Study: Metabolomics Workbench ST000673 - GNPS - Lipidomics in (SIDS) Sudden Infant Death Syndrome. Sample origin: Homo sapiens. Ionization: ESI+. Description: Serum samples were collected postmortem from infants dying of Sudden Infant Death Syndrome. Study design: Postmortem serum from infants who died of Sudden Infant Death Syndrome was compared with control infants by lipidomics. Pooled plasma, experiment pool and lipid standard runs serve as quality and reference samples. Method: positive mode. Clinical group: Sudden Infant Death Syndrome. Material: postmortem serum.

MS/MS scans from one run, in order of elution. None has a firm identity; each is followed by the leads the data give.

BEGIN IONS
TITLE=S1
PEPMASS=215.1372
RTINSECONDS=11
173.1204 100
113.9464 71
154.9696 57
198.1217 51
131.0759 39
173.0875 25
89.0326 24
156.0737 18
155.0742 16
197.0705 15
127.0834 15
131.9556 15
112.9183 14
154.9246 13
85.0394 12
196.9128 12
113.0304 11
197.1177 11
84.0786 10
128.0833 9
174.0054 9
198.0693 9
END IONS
Small ions: 85.0394 C3H5N2O+. Formula: undetermined. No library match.

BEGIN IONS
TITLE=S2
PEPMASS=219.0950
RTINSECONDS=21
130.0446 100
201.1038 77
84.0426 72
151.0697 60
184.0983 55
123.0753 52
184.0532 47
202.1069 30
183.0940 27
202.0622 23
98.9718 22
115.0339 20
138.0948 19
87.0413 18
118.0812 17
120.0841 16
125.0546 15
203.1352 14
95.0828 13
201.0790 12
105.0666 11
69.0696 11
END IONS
Formula: undetermined. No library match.

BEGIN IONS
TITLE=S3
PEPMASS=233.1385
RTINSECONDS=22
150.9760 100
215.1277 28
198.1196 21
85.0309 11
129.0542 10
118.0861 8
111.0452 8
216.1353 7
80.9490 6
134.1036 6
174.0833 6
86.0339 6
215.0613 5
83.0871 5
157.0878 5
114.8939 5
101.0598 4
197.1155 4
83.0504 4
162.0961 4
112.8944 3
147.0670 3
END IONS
Ion formula probably C11H21O5+. This spectrum alone may not be enough to confirm it.

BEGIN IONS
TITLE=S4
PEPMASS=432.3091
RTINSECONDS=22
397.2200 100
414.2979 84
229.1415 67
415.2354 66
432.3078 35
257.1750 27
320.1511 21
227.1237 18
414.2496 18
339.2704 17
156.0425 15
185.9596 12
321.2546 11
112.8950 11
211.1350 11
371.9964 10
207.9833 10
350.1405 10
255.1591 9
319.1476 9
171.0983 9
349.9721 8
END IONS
Ion formula probably C26H42NO4+. Another ion of the same compound would help confirm this.

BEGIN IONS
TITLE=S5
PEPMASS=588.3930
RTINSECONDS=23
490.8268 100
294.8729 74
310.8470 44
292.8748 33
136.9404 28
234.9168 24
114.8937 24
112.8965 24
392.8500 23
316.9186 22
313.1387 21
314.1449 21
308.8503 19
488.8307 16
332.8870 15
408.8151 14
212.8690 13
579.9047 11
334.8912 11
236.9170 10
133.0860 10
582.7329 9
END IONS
Formula: undetermined. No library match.

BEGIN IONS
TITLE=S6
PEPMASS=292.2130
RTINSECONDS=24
257.1742 100 C14H25O4+ loss of H2O + NH3
171.1014 46
275.1847 44 C14H27O5+ loss of NH3
125.0963 19 C8H13O+
97.1020 9 C7H13+
239.1645 5 C14H23O3+ loss of 2 H2O + NH3
55.0574 4
292.2109 4 C14H30NO5+ precursor
221.1528 3
69.0721 3
83.0865 3
107.0860 3
153.0896 2
135.0804 2
END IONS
[M+NH4]+ of C14H26O5; best candidate, uncertain: neopentyl glycol azelate, CC(C)(CO)COC(=O)CCCCCCCC(=O)O. Class: Hydroxy acids and derivatives.
Chance of each structure for C14H26O5 [M+NH4]+: 0.51 neopentyl glycol azelate, CC(C)(CO)COC(=O)CCCCCCCC(=O)O; 0.04 9-(5-hydroxypentoxy)-9-oxononanoic acid, O=C(O)CCCCCCCC(=O)OCCCCCO; 0.45 other

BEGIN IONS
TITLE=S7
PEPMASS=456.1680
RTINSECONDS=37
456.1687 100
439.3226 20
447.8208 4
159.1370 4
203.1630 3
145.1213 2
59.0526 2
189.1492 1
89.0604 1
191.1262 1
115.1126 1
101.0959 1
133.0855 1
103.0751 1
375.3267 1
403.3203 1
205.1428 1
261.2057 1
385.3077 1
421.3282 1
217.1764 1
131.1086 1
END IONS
Small ions: 115.1126 C7H15O+, 89.0604 C4H9O2+. Formula: undetermined. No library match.

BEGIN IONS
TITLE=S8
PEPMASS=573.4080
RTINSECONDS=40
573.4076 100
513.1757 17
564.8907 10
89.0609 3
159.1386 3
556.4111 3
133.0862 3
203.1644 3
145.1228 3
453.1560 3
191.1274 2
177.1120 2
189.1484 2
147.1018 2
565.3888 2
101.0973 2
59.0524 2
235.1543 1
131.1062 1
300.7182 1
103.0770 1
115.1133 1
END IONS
Small ions: 159.1386 C9H19O2+, 145.1228 C8H17O2+. Formula: undetermined. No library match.

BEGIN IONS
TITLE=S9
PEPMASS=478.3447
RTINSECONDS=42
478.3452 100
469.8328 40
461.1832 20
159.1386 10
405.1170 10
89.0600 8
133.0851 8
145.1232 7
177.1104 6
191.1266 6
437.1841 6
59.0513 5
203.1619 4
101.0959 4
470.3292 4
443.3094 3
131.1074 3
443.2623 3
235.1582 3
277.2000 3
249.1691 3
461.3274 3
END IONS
Small ions: 159.1386 C9H19O2+, 145.1232 C8H17O2+, 131.1074 C7H15O2+, 89.0600 C4H9O2+. Commonly read as 89.0600 (polyethylene glycol unit), though other structures fit. Formula: undetermined. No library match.

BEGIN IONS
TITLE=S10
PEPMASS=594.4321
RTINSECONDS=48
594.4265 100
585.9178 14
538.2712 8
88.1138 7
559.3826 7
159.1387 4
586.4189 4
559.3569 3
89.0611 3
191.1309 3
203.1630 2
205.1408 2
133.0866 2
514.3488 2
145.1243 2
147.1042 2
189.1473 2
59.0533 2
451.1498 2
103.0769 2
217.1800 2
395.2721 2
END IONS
Small ions: 159.1387 C9H19O2+, 133.0866 C6H13O3+. Commonly read as 133.0866 (polyethylene glycol unit), though other structures fit. Formula: undetermined. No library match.

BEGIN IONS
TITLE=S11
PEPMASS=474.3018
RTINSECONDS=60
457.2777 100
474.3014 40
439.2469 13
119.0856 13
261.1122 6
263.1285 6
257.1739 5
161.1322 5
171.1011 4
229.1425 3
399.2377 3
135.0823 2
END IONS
Losses from the precursor: NH3 to 457.2777. Small ions: 161.1322 C12H17+, 119.0856 C9H11+. Formula: undetermined. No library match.

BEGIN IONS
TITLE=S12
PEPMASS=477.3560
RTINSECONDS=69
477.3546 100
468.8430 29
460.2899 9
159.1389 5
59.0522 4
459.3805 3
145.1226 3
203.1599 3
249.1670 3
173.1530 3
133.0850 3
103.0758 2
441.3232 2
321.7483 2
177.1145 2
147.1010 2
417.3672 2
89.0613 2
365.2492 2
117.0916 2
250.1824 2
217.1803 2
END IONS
Small ions: 159.1389 C9H19O2+, 117.0916 C6H13O2+. Formula: undetermined. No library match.

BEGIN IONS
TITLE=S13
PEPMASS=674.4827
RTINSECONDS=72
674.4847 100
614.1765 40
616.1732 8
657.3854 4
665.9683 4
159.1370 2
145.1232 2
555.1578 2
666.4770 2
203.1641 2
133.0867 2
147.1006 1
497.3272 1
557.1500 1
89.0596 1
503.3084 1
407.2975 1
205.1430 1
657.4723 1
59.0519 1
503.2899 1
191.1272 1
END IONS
Ion formula probably C36H68NO10+. This spectrum alone may not be enough to confirm it.

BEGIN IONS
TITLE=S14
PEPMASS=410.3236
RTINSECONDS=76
410.3239 100 C24H44NO4+ precursor
357.2787 33 C24H37O2+ loss of 2 H2O + NH3
393.3037 25
375.2906 24 C24H39O3+ loss of H2O + NH3
333.2771 17 C22H37O2+ loss of C2H7NO2
351.2525 12 C21H35O4+ loss of C3H9N
347.2916 11 C23H39O2+ loss of CH5NO2
85.0290 10 C4H5O2+
329.2858 9 C23H37O+ loss of CH7NO3
297.2584 7 C22H33+
219.1667 7
339.2684 6 C24H35O+ loss of H9NO3
311.2766 5
291.2250 5
131.0800 4
315.2661 4 C22H35O+ loss of C2H9NO3
144.1031 4
241.1930 4
239.1564 3
259.2011 3
175.1096 3
161.1301 2
END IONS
Ion formula probably C24H44NO4+.

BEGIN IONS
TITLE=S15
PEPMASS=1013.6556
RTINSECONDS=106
1013.6605 100 C48H100N2NaO14P2+ precursor
518.3212 18
544.3283 9
519.3264 6
545.3423 5
523.3599 3
459.2532 3
497.3448 2
522.3576 1
953.6268 1 C46H96N2NaO12P2+ loss of C2H4O2
733.2734 1
496.3335 1
485.2625 1
953.4160 1
560.3154 1
133.0891 1
522.3420 1
563.4212 1
496.3450 1
486.2526 1
952.5527 1
617.1658 1
END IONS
Tentatively the lipid LPC 16:0 (C24H50NO7P, [2M+Na]+). Another ion of the same compound would help confirm this.

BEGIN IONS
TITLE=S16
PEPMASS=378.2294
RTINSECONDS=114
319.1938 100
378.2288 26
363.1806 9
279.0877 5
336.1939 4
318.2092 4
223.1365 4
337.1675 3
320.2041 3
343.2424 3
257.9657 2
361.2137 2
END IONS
Formula candidates: C18H36NO5S+ (52% of fragment height). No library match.

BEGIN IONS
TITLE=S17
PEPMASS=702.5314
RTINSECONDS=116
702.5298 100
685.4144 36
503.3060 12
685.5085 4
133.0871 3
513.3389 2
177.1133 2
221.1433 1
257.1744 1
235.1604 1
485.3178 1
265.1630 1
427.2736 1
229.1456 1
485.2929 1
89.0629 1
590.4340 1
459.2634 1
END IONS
Ion formula probably C35H76NO12+.

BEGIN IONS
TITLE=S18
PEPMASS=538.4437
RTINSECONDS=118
503.4087 100 C32H55O4+ loss of H2O + NH3
521.4186 93 C32H57O5+ loss of NH3
480.3458 45
538.4379 34
485.3970 31 C32H53O3+ loss of 2 H2O + NH3
467.3837 20
532.3325 12
405.3714 11 C27H49O2+
441.1730 10
478.1889 7
497.1822 7
473.2573 7
485.2590 5
279.2305 5 C18H31O2+
465.1795 5
419.3878 5 C28H51O2+
457.3982 4
497.2888 4
391.3546 3
393.3054 3
345.2679 3
184.0762 3
END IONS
Likely formula C32H56O5 ([M+NH4]+, ion C32H60NO5+). This scan alone may not settle the call.

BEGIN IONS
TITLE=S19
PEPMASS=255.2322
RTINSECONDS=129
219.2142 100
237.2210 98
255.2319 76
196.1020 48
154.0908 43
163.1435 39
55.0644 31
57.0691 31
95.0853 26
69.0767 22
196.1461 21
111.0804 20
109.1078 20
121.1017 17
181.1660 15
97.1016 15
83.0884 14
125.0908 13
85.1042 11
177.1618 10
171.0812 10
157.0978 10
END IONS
Likely formula C16H30O2 ([M+H]+, ion C16H31O2+).

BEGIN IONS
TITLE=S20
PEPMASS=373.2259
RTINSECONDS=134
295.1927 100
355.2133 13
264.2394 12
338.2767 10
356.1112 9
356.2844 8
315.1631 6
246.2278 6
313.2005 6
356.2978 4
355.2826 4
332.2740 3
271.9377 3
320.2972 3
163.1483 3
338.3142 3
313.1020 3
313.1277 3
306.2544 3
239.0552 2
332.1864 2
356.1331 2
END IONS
Formula candidates: C25H29N2O+ (27% of fragment height); C17H33N4O3S+ (34% of fragment height). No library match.

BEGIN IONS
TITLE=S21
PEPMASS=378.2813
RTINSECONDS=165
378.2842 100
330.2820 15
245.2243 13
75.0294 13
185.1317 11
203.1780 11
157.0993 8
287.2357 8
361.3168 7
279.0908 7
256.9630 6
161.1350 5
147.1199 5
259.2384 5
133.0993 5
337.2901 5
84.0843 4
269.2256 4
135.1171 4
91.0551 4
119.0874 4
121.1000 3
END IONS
Small ions: 135.1171 C10H15+, 91.0551 C7H7+. Commonly read as 91.0551 (benzyl or tropylium), though other structures fit. Formula: undetermined. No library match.

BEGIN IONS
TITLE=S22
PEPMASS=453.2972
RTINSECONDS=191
327.2883 100 C20H39O3+
435.2880 67 C22H44O6P+ loss of H2O
165.0345 7
239.1513 7
271.2638 4
368.2830 3
127.0130 3
411.1612 2
127.0173 2
351.3018 2
END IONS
Likely formula C22H45O7P ([M+H]+, ion C22H46O7P+).
Chance of each structure for C22H45O7P [M+H]+: 0.15 CCCCCCCCCCCCCCCCC(=O)OCC(O)COP(=O)(OC)OC (in silico); 0.85 other
